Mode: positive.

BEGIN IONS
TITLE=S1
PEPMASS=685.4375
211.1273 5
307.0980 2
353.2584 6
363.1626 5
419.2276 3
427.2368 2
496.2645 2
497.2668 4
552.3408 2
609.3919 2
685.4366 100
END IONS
Composition C42H63NaO4P+; not identified further. Another ion of the same compound would help confirm this. It comes off at 5.9 min.

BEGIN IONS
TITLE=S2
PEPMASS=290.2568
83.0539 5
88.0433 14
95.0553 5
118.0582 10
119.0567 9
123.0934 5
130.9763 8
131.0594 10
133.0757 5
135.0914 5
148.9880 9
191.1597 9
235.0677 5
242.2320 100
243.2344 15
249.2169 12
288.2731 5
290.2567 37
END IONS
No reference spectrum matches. No formula scored well. It comes off at 4.3 min.

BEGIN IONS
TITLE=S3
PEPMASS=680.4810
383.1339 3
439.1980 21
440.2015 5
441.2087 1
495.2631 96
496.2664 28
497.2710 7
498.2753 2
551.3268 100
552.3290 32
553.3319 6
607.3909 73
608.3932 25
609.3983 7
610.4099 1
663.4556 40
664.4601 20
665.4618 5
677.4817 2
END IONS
[M+NH4]+ of C42H63O4P; probably Tris(2,4-di-tert-butylphenyl)phosphate, CC(C)(C)c1ccc(OP(=O)(Oc2ccc(C(C)(C)C)cc2C(C)(C)C)Oc2ccc(C(C)(C)C)cc2C(C)(C)C)c(C(C)(C)C)c1 or a near isomer. Likely class: Organic phosphoric acids and derivatives. It comes off at 6.7 min.
Chance of each structure for C42H63O4P [M+NH4]+: 0.41 Tris(2,4-di-tert-butylphenyl)phosphate, CC(C)(C)c1ccc(OP(=O)(Oc2ccc(C(C)(C)C)cc2C(C)(C)C)Oc2ccc(C(C)(C)C)cc2C(C)(C)C)c(C(C)(C)C)c1 | 0.59 something else
Peaks: 663.4556 C42H64O4P+ (NH3 lost) | 607.3909 C38H56O4P+ (C4H11N lost) | 551.3268 C34H48O4P+

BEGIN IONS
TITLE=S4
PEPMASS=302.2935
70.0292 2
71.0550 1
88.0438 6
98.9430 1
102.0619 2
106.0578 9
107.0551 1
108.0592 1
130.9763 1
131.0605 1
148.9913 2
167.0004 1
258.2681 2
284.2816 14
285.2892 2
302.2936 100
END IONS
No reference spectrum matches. No formula scored well. Precursor loses H2O to 284.2816. It comes off at 4.7 min.

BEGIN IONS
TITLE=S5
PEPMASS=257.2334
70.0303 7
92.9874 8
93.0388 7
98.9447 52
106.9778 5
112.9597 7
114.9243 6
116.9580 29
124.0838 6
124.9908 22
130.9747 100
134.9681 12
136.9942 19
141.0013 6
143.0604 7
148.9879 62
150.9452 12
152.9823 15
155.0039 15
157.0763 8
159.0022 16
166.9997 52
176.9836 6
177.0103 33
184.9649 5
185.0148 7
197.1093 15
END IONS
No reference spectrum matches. No formula scored well. It comes off at 2.8 min.

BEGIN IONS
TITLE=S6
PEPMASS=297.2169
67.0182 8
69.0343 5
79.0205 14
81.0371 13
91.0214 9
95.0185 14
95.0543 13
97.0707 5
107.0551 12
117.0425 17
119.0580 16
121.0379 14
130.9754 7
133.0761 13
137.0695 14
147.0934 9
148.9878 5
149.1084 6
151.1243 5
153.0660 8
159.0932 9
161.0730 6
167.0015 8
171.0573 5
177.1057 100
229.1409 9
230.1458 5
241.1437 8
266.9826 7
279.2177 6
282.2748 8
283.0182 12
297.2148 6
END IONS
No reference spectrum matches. No formula scored well. It comes off at 4.9 min.

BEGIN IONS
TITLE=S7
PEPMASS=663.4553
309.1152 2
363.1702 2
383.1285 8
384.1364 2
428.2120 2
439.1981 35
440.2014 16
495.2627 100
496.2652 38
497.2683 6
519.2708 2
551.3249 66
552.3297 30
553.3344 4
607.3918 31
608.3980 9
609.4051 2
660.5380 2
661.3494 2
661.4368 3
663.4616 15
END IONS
Ion formula probably C42H64O4P+. The call may need more than this one scan. It comes off at 6.0 min.

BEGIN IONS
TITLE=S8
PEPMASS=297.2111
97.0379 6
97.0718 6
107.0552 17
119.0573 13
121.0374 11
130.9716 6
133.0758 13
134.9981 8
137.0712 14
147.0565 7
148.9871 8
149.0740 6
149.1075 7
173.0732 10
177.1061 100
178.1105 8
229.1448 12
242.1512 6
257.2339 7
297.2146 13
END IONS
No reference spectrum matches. No formula scored well. It comes off at 3.0 min.

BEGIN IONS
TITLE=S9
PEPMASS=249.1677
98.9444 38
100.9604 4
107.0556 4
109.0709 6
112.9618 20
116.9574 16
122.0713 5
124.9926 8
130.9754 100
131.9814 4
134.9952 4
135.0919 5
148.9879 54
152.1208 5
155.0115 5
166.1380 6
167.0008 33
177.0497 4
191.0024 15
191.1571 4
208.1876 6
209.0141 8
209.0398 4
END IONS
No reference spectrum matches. No formula scored well. It comes off at 1.4 min.

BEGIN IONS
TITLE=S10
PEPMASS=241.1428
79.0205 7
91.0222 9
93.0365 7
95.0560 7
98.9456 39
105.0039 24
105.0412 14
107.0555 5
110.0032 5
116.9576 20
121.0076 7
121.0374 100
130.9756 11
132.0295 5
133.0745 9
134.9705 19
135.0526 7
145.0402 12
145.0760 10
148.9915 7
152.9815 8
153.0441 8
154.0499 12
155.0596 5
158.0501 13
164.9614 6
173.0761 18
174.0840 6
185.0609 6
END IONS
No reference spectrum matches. No formula scored well. It comes off at 3.5 min.

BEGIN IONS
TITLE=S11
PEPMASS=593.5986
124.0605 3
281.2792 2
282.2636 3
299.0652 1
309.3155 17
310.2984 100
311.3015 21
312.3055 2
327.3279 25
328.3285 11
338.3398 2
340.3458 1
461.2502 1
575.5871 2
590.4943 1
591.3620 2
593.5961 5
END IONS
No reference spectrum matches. Ranked ion formulas (unconfirmed): C38H77N2O2+ 0.90. Top candidate: [M+H]+ of C38H76N2O2. It comes off at 7.7 min.

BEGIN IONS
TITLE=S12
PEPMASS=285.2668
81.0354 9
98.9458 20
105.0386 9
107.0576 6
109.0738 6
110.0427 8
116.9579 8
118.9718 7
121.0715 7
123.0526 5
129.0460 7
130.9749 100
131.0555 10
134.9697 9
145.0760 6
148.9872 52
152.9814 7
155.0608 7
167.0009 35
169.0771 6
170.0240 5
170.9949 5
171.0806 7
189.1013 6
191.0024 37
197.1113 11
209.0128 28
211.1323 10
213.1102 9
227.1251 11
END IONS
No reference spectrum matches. No formula scored well. It comes off at 2.9 min.

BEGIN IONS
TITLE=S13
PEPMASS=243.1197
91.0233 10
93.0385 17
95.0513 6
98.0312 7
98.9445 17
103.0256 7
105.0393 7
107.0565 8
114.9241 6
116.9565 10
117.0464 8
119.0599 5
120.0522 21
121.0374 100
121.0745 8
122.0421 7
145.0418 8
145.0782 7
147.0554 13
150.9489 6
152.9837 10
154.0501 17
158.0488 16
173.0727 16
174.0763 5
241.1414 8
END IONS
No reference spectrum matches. No formula scored well. It comes off at 4.9 min.

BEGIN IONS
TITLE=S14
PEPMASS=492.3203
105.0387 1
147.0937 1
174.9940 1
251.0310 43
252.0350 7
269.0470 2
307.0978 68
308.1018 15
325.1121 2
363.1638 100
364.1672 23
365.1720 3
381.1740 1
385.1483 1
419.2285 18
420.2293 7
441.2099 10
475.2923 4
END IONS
Ion formula probably C26H38N9O+. Another ion of the same compound would help confirm this. Some main peaks are unassigned, so the spectrum may be mixed. It comes off at 5.7 min.

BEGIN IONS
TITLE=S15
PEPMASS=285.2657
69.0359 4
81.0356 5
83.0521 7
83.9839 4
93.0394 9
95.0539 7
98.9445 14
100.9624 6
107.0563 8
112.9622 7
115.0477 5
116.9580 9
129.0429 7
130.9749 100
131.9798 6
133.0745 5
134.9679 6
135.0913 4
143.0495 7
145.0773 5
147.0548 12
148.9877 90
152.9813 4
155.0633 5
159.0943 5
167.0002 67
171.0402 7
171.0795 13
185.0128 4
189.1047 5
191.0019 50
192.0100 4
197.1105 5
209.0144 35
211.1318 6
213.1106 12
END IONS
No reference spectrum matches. No formula scored well. It comes off at 0.4 min.

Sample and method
Mass spectrometer: impact HD
Run type: pooled QC
Study: Human Skin Microbiome Isolates
Keywords: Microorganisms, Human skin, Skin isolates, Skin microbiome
